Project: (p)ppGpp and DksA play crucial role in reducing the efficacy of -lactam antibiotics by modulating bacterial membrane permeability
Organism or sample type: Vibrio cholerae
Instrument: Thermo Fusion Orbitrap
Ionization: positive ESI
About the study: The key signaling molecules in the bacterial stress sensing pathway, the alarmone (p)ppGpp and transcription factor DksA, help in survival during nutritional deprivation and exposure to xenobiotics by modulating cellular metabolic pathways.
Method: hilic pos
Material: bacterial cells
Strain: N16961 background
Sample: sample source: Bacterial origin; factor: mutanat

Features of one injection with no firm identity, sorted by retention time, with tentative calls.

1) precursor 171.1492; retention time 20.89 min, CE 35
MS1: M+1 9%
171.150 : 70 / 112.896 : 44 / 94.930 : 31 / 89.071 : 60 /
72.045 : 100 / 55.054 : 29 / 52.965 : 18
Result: [M+H]+ of C9H18N2O; best candidate, uncertain: 3-Cyclohexyl-1,1-dimethylurea, CN(C)C(=O)NC1CCCCC1. Estimated probability 0.60.
Possible structures for C9H18N2O [M+H]+ (probability): 3-Cyclohexyl-1,1-dimethylurea, CN(C)C(=O)NC1CCCCC1 0.60; N,N,4,4,6-pentamethyl-5,6-dihydro-1,3-oxazin-2-amine, CC1CC(C)(C)N=C(N(C)C)O1 0.05; other 0.35
Peak formulas, by exact mass: 171.150 C9H19N2O+ precursor; 89.071 C3H9N2O+ (C6H10 lost); 72.045 C3H6NO+ (C6H13N lost); 55.054 C4H7+ (C5H12N2O lost)

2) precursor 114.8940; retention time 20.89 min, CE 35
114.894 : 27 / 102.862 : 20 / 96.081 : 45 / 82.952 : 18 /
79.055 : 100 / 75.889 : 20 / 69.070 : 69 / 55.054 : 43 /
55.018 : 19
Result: Formula: undetermined. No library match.

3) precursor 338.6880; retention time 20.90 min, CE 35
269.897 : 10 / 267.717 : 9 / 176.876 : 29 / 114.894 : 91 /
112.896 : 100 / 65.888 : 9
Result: Reads as inorganic or metal-containing ion. This scan alone may not settle the call. Estimated probability 0.78.

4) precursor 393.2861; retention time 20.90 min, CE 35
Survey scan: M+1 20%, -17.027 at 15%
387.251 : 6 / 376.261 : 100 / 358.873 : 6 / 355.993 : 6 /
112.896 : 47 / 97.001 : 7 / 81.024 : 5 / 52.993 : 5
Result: [M+NH4]+ of C21H33N3O3; best candidate, uncertain: CC(C)(C)C(=O)Nc1cc(NC(=O)C(C)(C)C)cc(NC(=O)C(C)(C)C)c1. Likely class: Benzene and substituted derivatives. This scan alone may not settle the call. Estimated probability 0.56.
Possible structures for C21H33N3O3 [M+NH4]+ (probability): CC(C)(C)C(=O)Nc1cc(NC(=O)C(C)(C)C)cc(NC(=O)C(C)(C)C)c1 0.56; other 0.44
Peak formulas, by exact mass: 376.261 C21H34N3O3+ (NH3 lost)

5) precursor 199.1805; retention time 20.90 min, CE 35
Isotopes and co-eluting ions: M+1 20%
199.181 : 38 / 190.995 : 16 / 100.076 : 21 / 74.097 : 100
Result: Ion C11H23N2O+, likely [M+H]+ of C11H22N2O; structure open. Estimated probability 0.82.
Possible structures for C11H22N2O [M+H]+ (probability): 3-cyclohexyl-1,1-diethylurea, CCN(CC)C(=O)NC1CCCCC1 0.44; other 0.56
Peak formulas, by exact mass: 199.181 C11H23N2O+ precursor; 100.076 C5H10NO+ (C6H13N lost); 74.097 C4H12N+ (C7H11NO lost)

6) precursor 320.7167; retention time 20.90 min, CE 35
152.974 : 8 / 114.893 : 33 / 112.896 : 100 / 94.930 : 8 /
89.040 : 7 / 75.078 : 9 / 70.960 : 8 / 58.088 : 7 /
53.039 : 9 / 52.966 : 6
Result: Reads as inorganic or metal-containing ion. Estimated probability 0.65.

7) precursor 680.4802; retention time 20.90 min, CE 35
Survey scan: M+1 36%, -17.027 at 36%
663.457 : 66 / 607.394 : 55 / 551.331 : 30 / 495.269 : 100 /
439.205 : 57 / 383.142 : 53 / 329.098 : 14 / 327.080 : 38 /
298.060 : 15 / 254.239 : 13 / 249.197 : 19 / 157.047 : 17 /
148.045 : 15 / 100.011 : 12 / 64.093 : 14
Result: [M+NH4]+ of C42H63O4P; best candidate, uncertain: Tris(2,4-di-tert-butylphenyl)phosphate, CC(C)(C)c1ccc(OP(=O)(Oc2ccc(C(C)(C)C)cc2C(C)(C)C)Oc2ccc(C(C)(C)C)cc2C(C)(C)C)c(C(C)(C)C)c1. Estimated probability 0.50.
Possible structures for C42H63O4P [M+NH4]+ (probability): Tris(2,4-di-tert-butylphenyl)phosphate, CC(C)(C)c1ccc(OP(=O)(Oc2ccc(C(C)(C)C)cc2C(C)(C)C)Oc2ccc(C(C)(C)C)cc2C(C)(C)C)c(C(C)(C)C)c1 0.50; other 0.50
Peak formulas, by exact mass: 663.457 C42H64O4P+ (NH3 lost); 607.394 C38H56O4P+ (C4H11N lost); 551.331 C34H48O4P+ (C8H19N lost); 495.269 C30H40O4P+ (C12H27N lost); 439.205 C26H32O4P+; 383.142 C22H24O4P+; 327.080 C18H16O4P+

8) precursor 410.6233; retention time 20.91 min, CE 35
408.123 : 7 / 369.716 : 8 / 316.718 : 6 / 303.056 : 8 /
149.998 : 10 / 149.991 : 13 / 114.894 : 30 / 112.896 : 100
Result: Reads as inorganic or metal-containing ion. This scan alone may not settle the call. Estimated probability 0.78.

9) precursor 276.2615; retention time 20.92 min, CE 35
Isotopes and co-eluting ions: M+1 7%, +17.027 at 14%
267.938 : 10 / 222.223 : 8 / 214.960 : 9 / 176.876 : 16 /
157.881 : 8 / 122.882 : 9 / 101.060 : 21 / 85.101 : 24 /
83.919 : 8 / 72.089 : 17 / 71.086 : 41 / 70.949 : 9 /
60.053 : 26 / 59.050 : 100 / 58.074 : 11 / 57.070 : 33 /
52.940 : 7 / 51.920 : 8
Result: Ion C16H35O3+, likely [M+H]+ of C16H34O3; structure open. What was isolated is the M+1 isotope of that ion. Estimated probability 0.91.

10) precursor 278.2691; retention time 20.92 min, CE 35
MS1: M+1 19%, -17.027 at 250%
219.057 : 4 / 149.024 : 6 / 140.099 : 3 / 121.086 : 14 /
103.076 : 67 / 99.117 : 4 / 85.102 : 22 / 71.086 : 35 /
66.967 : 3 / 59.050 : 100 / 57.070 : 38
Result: Tentatively 1-[2-(2-methoxyethoxy)ethoxy]decane, CCCCCCCCCCOCCOCCOC or a related isomer (C15H32O3, [M+NH4]+). Likely class: Organooxygen compounds. Estimated probability 0.52.
Possible structures for C15H32O3 [M+NH4]+ (probability): 1-[2-(2-methoxyethoxy)ethoxy]decane, CCCCCCCCCCOCCOCCOC 0.52; 2-(1-decoxypropan-2-yloxy)ethanol, CCCCCCCCCCOCC(C)OCCO 0.04; other 0.44
Peak formulas, by exact mass: 121.086 C5H13O3+ (C10H23N lost); 103.076 C5H11O2+ (C10H25NO lost); 99.117 C7H15+ (C8H21NO3 lost); 85.102 C6H13+ (C9H23NO3 lost); 71.086 C5H11+; 59.050 C3H7O+; 57.070 C4H9+

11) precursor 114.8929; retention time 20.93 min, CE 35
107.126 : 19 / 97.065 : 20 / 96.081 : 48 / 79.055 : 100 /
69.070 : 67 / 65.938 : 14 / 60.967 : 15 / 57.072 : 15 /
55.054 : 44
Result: Formula: undetermined. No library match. The spectrum may be mixed.

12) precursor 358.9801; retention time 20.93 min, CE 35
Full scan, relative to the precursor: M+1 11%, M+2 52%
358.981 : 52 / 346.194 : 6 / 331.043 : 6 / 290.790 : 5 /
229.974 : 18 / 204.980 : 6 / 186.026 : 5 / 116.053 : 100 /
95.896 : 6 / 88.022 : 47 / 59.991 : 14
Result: Reads as aluminium adduct ion (AlC15H8O7S+). Estimated probability 0.62.

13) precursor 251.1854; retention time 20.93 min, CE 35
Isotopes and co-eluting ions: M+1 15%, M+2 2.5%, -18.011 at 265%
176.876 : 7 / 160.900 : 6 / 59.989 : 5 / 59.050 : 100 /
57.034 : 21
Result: [M+H]+ of C12H26O5; best candidate, uncertain: Tetrapropylene glycol, CC(O)COC(C)COC(C)COC(C)CO. Estimated probability 0.53.
Possible structures for C12H26O5 [M+H]+ (probability): Tetrapropylene glycol, CC(O)COC(C)COC(C)COC(C)CO 0.53; CC(O)COC(C)COCC(C)OCC(C)O 0.06; 1-[2-[2-(2-hydroxypropoxy)propoxy]propoxy]propan-2-ol, CC(O)COCC(C)OCC(C)OCC(C)O 0.05; CC(O)COCC(C)OC(C)COCC(C)O 0.05; 3-[3-[3-(3-hydroxypropoxy)propoxy]propoxy]propan-1-ol, OCCCOCCCOCCCOCCCO 0.05; other 0.26
Peak formulas, by exact mass: 59.050 C3H7O+ (C9H20O4 lost); 57.034 C3H5O+ (C9H22O4 lost)

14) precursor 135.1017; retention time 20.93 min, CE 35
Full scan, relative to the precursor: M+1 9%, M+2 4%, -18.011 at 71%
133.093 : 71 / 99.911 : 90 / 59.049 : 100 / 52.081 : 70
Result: Ion C6H15O3+, likely [M+H]+ of C6H14O3; structure open. Some main peaks are unassigned, so the spectrum may be mixed.

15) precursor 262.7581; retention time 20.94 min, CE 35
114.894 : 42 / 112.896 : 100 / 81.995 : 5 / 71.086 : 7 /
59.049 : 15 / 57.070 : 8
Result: Reads as inorganic or metal-containing ion. This scan alone may not settle the call. Estimated probability 0.78. The spectrum may be mixed.

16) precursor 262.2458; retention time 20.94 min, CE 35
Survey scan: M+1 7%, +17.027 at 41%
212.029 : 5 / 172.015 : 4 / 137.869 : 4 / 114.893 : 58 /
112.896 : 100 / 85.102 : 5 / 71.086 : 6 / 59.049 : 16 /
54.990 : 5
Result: The ion is C15H33O3+. What was isolated is the M+1 isotope of that ion.

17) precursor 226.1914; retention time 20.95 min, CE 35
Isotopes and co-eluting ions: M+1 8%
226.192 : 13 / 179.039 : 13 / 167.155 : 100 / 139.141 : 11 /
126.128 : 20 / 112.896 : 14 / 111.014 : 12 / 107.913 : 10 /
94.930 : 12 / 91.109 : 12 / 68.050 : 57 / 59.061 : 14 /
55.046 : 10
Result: Tentative formulas, best first: C12H24N3O+ (48% of fragment height). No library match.

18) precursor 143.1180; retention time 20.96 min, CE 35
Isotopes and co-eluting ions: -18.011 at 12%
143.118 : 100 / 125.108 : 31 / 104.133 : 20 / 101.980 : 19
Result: Ion C7H15N2O+, likely [M+H]+ of C7H14N2O; structure open.

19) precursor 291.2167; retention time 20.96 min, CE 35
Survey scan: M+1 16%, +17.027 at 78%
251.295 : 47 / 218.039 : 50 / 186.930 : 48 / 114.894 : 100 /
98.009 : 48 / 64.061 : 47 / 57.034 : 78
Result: Best ion formula, uncertain: C15H31O5+. This scan alone may not settle the call. Some main peaks are unassigned, so the spectrum may be mixed.

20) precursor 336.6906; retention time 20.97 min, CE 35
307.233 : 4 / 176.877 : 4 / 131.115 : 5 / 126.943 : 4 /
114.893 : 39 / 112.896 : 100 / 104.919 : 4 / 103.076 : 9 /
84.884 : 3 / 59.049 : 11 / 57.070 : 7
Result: Reads as inorganic or metal-containing ion. Estimated probability 0.80.

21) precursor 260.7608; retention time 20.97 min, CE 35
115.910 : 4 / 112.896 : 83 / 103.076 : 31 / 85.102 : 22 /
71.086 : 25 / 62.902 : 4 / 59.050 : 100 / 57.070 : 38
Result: Formula: undetermined. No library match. The spectrum may be mixed.

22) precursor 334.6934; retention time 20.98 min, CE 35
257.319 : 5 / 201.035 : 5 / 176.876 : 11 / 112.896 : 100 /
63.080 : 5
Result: Reads as inorganic or metal-containing ion. Estimated probability 0.65.

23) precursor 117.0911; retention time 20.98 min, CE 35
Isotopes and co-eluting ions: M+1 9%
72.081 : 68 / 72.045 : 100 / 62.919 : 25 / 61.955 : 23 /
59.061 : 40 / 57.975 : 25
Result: Best ion formula, uncertain: C6H13O2+. Some main peaks are unassigned, so the spectrum may be mixed.

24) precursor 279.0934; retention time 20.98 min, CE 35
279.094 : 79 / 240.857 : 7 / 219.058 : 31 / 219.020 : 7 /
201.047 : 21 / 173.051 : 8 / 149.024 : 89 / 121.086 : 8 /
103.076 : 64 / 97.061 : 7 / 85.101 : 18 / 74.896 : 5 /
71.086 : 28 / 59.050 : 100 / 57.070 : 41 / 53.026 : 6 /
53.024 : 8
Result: Best ion formula, uncertain: C18H16OP+. The spectrum may be mixed.

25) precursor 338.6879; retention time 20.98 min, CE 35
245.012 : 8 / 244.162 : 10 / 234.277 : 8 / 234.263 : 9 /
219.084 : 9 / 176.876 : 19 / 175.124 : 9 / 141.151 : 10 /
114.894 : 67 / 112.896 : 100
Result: Reads as inorganic or metal-containing ion. This scan alone may not settle the call. Estimated probability 0.78.
